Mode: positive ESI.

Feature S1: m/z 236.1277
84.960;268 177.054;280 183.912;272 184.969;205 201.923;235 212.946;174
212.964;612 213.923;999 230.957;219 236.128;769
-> Tentative composition C13H18NO3+. This spectrum alone may not be enough to confirm it. Some main peaks are unassigned, so the spectrum may be mixed. Eluted at 128 s.

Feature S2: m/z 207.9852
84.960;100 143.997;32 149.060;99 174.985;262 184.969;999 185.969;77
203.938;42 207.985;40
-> Reads as inorganic or metal-containing ion. Confidence 0.80. Eluted at 132 s.

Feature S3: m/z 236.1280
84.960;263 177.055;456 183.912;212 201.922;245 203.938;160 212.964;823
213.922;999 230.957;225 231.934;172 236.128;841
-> Tentative composition C13H18NO3+. This spectrum alone may not be enough to confirm it. Some main peaks are unassigned, so the spectrum may be mixed. Eluted at 146 s.

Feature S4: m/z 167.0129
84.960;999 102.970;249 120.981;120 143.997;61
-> Reads as inorganic or metal-containing ion. Confidence 0.80. Eluted at 126 s.

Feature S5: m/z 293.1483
124.076;30 [C7H10NO+] 136.076;29 [C8H10NO+] 157.085;31 [C8H13O3+] 257.968;29 258.112;32 [C15H16NO3+ (H2O + NH3 lost)] 275.101;36
275.139;99 [C15H19N2O3+ (H2O lost)] 276.089;31 276.126;80 293.149;999 [C15H21N2O4+ precursor]
-> Likely formula C15H20N2O4 ([M+H]+, ion C15H21N2O4+). A better scan would help confirm this. Confidence 0.72. Eluted at 144 s.
Structure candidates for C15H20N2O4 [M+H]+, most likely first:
- 0.16 Epiderstatin, CC1CC(C)C(O)=NC1=CC(=O)CC1CC(=O)N=C(O)C1
- 0.09 Bripiodionen, CC(C)C1OC(=C2C(=O)C(CC(N)=O)N=C2O)C=CC1C
- 0.05 CC1CC(C)C(O)=C(C(=N)CC2CC(=O)NC(=O)C2)C1=O
- 0.70 something else

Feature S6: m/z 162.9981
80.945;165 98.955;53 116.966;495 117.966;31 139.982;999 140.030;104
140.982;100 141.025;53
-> Reads as inorganic or metal-containing ion. Confidence 0.80. Eluted at 132 s.

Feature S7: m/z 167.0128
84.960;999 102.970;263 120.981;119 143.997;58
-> Reads as inorganic or metal-containing ion. Confidence 0.80. Eluted at 143 s.

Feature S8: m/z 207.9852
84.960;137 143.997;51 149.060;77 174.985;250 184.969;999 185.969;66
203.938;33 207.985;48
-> Reads as inorganic or metal-containing ion. Confidence 0.80. Eluted at 149 s.

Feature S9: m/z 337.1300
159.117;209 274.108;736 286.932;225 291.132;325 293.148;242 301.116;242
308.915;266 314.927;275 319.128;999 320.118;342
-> By mass alone: 159.117 C12H15+. Formula: undetermined. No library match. Eluted at 134 s.

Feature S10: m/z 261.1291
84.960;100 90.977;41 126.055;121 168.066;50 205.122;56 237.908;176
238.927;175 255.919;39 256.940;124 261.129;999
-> Tentative composition C10H22NaO6+. Another ion of the same compound would help confirm this. Eluted at 127 s.

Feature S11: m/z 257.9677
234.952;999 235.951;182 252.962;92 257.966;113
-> Reads as inorganic or metal-containing ion. A better scan would help confirm this. Confidence 0.78. Eluted at 144 s.

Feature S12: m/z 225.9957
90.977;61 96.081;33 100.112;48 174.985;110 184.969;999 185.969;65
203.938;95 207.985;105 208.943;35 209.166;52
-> Reads as inorganic or metal-containing ion. Confidence 0.80. Eluted at 130 s.

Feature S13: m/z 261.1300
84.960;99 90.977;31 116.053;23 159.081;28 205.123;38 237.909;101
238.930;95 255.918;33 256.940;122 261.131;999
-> Reads as inorganic or metal-containing ion. Confidence 0.80. Eluted at 136 s.

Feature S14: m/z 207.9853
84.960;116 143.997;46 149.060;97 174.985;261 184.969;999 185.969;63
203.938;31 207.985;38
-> Reads as inorganic or metal-containing ion. Confidence 0.80. Eluted at 138 s.

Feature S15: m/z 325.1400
262.108;139 [C14H16NO4+ (CH5NO2 lost)] 281.147;129 289.113;126 290.103;309 [C15H16NO5+ (H2O + NH3 lost)] 301.895;136 302.904;125
307.091;272 307.128;554 [C15H19N2O5+ (H2O lost)] 308.113;369 [C15H18NO6+ (NH3 lost)] 325.139;999 [C15H21N2O6+ precursor]
-> Tentative composition C15H21N2O6+. A better scan would help confirm this. Confidence 0.86. Eluted at 136 s.

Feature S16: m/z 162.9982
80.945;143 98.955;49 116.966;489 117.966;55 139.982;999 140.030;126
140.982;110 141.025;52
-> Reads as inorganic or metal-containing ion. Confidence 0.80. Eluted at 138 s.

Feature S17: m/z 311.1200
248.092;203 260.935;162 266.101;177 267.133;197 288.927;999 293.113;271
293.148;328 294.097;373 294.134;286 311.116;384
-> Formula: undetermined. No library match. Eluted at 150 s.

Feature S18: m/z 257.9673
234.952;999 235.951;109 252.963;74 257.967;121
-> Reads as inorganic or metal-containing ion. A better scan would help confirm this. Confidence 0.78. Eluted at 132 s.

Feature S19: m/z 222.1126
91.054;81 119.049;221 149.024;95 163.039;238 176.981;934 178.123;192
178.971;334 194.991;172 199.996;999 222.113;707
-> Composition C12H16NO3+; not identified further. A better scan would help confirm this. Some main peaks are unassigned, so the spectrum may be mixed. Eluted at 128 s.

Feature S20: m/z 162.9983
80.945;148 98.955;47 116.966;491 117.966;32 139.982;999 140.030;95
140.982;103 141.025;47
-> Reads as inorganic or metal-containing ion. Confidence 0.80. Eluted at 127 s.

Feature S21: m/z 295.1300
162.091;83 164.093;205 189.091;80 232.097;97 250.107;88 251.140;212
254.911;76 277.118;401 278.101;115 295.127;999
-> Neutral losses: CO2 to 251.140. Formula: undetermined. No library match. Eluted at 132 s.

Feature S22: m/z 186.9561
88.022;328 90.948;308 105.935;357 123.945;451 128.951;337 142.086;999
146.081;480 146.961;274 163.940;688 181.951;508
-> Reads as inorganic or metal-containing ion. Confidence 0.80. Eluted at 150 s.

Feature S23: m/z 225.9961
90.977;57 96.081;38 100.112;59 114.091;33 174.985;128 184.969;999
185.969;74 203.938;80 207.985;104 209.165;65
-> Reads as inorganic or metal-containing ion. Confidence 0.80. Eluted at 141 s.

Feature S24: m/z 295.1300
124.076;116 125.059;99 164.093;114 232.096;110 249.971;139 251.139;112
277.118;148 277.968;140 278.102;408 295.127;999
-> By mass alone: 124.076 C7H10NO+. Formula: undetermined. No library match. Eluted at 125 s.

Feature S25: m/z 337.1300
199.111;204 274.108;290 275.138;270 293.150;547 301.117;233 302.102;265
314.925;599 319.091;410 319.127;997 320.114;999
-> Formula: undetermined. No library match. Eluted at 145 s.

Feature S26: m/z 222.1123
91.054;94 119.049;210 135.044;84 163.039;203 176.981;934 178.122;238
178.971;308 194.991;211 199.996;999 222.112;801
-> Composition C12H16NO3+; not identified further. A better scan would help confirm this. Some main peaks are unassigned, so the spectrum may be mixed. Eluted at 133 s.

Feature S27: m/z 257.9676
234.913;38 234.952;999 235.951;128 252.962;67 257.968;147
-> Reads as inorganic or metal-containing ion. A better scan would help confirm this. Confidence 0.78. Eluted at 126 s.

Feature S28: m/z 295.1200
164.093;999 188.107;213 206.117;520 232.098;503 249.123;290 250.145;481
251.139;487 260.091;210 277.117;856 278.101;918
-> By mass alone: 164.093 C7H10N5+. Formula: undetermined. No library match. Eluted at 150 s.

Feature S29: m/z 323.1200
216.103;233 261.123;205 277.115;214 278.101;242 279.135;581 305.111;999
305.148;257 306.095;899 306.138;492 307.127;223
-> Neutral losses: NH3 to 306.095, CH2O2 to 277.115. Formula: undetermined. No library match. Eluted at 137 s.

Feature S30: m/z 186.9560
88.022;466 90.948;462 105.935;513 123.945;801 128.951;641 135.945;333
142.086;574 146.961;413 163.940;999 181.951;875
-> Reads as inorganic or metal-containing ion. Confidence 0.80. Eluted at 130 s.

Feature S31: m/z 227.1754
90.977;62 96.081;177 [C6H10N+] 100.112;396 [C6H14N+] 114.091;148 [C6H12NO+] 128.950;84 163.940;227
181.951;169 203.938;69 209.165;269 [C12H21N2O+ (H2O lost)] 227.175;999 [C12H23N2O2+ precursor]
-> Tentative composition C12H23N2O2+. A better scan would help confirm this. Confidence 0.79. Eluted at 149 s.

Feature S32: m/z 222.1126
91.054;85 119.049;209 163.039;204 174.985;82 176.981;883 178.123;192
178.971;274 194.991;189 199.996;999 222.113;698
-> Composition C12H16NO3+; not identified further. A better scan would help confirm this. Some main peaks are unassigned, so the spectrum may be mixed. Eluted at 139 s.

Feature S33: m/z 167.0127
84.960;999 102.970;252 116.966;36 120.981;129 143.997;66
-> Reads as inorganic or metal-containing ion. Confidence 0.80. Eluted at 131 s.

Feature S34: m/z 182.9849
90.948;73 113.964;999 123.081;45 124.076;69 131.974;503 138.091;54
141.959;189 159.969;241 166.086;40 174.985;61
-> Reads as inorganic or metal-containing ion. Confidence 0.80. Eluted at 151 s.

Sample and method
Source given for the study: environmental samples
Instrument: Q Exactive
Preparation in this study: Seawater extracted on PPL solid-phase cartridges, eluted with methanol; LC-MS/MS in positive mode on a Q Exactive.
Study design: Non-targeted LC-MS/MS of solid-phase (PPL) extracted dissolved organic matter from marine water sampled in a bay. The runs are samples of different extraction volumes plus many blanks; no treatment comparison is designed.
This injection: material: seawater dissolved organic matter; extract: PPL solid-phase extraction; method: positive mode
Title: Marine DOM Hawaii K-Bay Survey
Repository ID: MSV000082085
